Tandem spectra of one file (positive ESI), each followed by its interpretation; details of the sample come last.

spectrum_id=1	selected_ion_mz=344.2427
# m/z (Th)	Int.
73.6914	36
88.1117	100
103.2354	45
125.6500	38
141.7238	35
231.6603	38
Ion formula probably C18H34NO5+. This scan alone may not settle the call. Some main peaks are unassigned, so the spectrum may be mixed. The spectrum may be mixed. Retention time: 426 s. Collision energy 30.

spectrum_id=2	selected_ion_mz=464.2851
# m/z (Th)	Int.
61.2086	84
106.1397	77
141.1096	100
Ion formula probably C22H42NO9+. This ion alone may not settle the call. Some main peaks are unassigned, so the spectrum may be mixed. The spectrum may be mixed. Retention time: 425 s. Collision energy 30.

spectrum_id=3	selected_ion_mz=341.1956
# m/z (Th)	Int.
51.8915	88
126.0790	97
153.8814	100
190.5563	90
Ion formula probably C18H29O6+. This scan alone may not settle the call. Some main peaks are unassigned, so the spectrum may be mixed. Retention time: 426 s. Collision energy 30.

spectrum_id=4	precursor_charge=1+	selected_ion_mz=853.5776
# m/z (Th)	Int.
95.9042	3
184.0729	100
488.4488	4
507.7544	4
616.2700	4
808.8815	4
The ion is C47H83NO10P+. The selected precursor is its M+1 isotope peak. Retention time: 425 s. Collision energy 30.

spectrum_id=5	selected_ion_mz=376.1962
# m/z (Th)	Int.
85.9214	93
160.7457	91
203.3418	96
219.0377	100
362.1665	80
Ion formula probably C17H30NO8+. This scan alone may not settle the call. Some main peaks are unassigned, so the spectrum may be mixed. The spectrum may be mixed. Retention time: 425 s. Collision energy 30.

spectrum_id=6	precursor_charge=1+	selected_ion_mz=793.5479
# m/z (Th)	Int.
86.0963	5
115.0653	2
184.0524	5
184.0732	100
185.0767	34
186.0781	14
A weak lead: PC 36:7, C44H74NO8P, [M+NH4]+. This scan alone may not settle the call. Retention time: 426 s. Collision energy 30.
Peaks: 184.0732 = C5H15NO4P+; 86.0963 = C5H12N+

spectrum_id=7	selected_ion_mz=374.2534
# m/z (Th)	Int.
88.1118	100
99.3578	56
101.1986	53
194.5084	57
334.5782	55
Ion formula probably C19H36NO6+. This scan alone may not settle the call. Some main peaks are unassigned, so the spectrum may be mixed. The spectrum may be mixed. Retention time: 425 s. Collision energy 30.

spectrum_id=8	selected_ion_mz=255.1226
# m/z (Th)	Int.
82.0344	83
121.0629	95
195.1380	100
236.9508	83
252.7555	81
Ion formula probably C13H19O5+. This scan alone may not settle the call. Some main peaks are unassigned, so the spectrum may be mixed. The spectrum may be mixed. Retention time: 426 s. Collision energy 30.

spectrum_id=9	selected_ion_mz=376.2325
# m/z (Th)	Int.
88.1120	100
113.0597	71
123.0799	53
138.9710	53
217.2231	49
Ion formula probably C18H34NO7+. This scan alone may not settle the call. Retention time: 427 s. Collision energy 30.
Peaks: 123.0799 = C8H11O+; 113.0597 = C6H9O2+; 88.1120 = C5H14N+

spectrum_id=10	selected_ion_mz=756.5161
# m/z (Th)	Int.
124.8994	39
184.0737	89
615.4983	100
Ion formula probably C41H75NO9P+. Likely class: Glycerophospholipids. This scan alone may not settle the call. The spectrum may be mixed. Retention time: 426 s. Collision energy 30.
Peaks: 615.4983 = C39H67O5+ (C2H8NO4P lost); 184.0737 = C5H15NO4P+

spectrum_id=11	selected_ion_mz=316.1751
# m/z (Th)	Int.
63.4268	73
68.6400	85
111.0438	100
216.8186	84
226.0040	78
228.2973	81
Ion formula probably C15H26NO6+. This scan alone may not settle the call. Some main peaks are unassigned, so the spectrum may be mixed. The spectrum may be mixed. Retention time: 426 s. Collision energy 30.

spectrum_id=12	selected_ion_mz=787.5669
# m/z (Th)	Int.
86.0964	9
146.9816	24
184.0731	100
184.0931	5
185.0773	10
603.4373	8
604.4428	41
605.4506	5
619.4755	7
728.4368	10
Ion formula probably C43H81NO9P+. The spectrum may be mixed. Retention time: 426 s. Collision energy 30.

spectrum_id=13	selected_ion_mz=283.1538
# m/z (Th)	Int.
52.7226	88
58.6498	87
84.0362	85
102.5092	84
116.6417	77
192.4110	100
Ion formula probably C15H23O5+. This ion alone may not settle the call. Some main peaks are unassigned, so the spectrum may be mixed. The spectrum may be mixed. Retention time: 426 s. Collision energy 30.

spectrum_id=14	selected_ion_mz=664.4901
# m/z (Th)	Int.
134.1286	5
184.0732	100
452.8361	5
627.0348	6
Likely the lipid PC 27:0 (C35H70NO8P, [M+H]+). Retention time: 424 s. Collision energy 30.
Peaks: 184.0732 = C5H15NO4P+

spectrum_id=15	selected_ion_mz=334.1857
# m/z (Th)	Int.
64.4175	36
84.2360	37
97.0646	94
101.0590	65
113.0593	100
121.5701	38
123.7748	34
Ion formula probably C15H28NO7+. Retention time: 426 s. Collision energy 30.
Peaks: 113.0593 = C6H9O2+; 101.0590 = C5H9O2+; 97.0646 = C6H9O+

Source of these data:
MS platform: Thermo Orbitrap ID-X Tribrid
This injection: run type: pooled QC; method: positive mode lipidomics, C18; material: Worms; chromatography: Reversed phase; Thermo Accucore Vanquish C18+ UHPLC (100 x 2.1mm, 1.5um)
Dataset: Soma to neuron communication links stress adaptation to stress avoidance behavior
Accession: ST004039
